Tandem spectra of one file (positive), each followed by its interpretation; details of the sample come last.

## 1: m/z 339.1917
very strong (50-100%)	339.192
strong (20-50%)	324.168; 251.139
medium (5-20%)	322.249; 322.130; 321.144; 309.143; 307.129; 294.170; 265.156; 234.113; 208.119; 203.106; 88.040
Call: Mass differences fit CH3NO to 294.170. Formula candidates: C17H27N2O5+ (score 0.74, explains 67%). If right, neutral C17H26N2O5, [M+H]+. Under C17H27N2O5+: fragment formulas: 294.170 C16H24NO4+, 265.156 C14H21N2O3+, 251.139 C13H19N2O3+, 234.113 C13H16NO3+, 208.119 C8H18NO5+, 88.040 C3H6NO2+. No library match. Elutes at 4.4 min.

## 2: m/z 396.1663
very strong (50-100%)	379.146; 378.156 [C19H24NO7+ loss of H2O]; 365.133; 319.125; 318.099 [C16H16NO6+ loss of C3H10O2]; 273.113 [C16H17O4+]; 217.087 [C13H13O3+]; 173.096 [C12H13O+]
strong (20-50%)	378.118; 350.124 [C17H20NO7+ loss of C2H6O]; 332.116 [C17H18NO6+ loss of C2H8O2]; 304.120 [C16H18NO5+ loss of C3H8O3]; 125.060 [C7H9O2+]; 123.081
Call: Ion formula probably C19H26NO8+. Elutes at 4.4 min.

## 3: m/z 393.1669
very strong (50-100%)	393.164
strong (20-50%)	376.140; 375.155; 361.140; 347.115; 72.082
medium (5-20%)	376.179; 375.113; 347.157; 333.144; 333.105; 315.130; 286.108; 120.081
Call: Formula candidates: C19H25N2O7+ (score 0.73, explains 68%). If right, neutral C19H24N2O7, [M+H]+. Under C19H25N2O7+: main product ions: 376.140 C19H22NO7+, 375.155 C19H23N2O6+, 361.140 C18H21N2O6+, 347.115 C18H19O7+, 333.144 C17H21N2O5+, 286.108 C16H16NO4+, 120.081 C8H10N+, 72.082 C4H10N+. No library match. Elutes at 4.4 min.

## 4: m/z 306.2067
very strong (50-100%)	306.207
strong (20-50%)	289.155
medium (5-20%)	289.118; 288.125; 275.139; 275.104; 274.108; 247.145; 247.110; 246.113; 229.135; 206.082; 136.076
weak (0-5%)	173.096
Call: Ion formula probably C18H28NO3+. The call may need more than this one scan. Elutes at 4.4 min.

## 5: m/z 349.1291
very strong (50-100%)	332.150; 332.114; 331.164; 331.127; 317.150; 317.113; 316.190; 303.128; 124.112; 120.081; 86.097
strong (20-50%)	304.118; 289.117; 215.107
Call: Reads as metal adduct ion. Elutes at 4.4 min.

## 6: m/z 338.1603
very strong (50-100%)	338.161 [C17H24NO6+ (precursor)]; 324.168
strong (20-50%)	321.143; 320.150 [C17H22NO5+ loss of H2O]; 320.114; 319.128; 307.129; 292.119 [C15H18NO5+ loss of C2H6O]; 278.103 [C14H16NO5+ loss of C3H8O]; 251.139; 232.097 [C13H14NO3+]; 201.090; 173.096 [C12H13O+]; 154.050 [C7H8NO3+]
Call: Ion formula probably C17H24NO6+. Elutes at 4.4 min.

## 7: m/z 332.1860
very strong (50-100%)	332.186 [C19H26NO4+ (precursor)]
medium (5-20%)	315.132; 86.097
weak (0-5%)	314.145; 301.118; 291.134; 287.132; 269.118 [C17H17O3+ loss of C2H9NO]; 227.107 [C15H15O2+]; 215.107 [C14H15O2+]; 199.112 [C14H15O+]; 159.115; 109.065 [C7H9O+]; 99.045 [C5H7O2+]
Call: Ion formula probably C19H26NO4+. Elutes at 4.4 min.

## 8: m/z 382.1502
very strong (50-100%)	382.150 [C18H24NO8+ (precursor)]; 365.128; 364.138
strong (20-50%)	365.176; 363.154; 350.125 [C17H20NO7+ loss of CH4O]; 347.114 [C18H19O7+ loss of H2O + NH3]; 322.128 [C16H20NO6+ loss of C2H4O2]; 319.121; 304.120 [C16H18NO5+ loss of C2H6O3]; 229.086 [C14H13O3+]; 215.107 [C14H15O2+]; 201.091 [C13H13O2+]; 159.081 [C11H11O+]
Call: Ion formula C18H24NO8+; adduct and structure open. Elutes at 4.4 min.

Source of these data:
Listed for the study as a whole: Synechococcus, environmental samples
Acquired on: Q Exactive
Sample metadata: method: Pos mode, MS2; material: marine DOM
Project: Dissolved organic matter and algal extract Interlab Study 2021
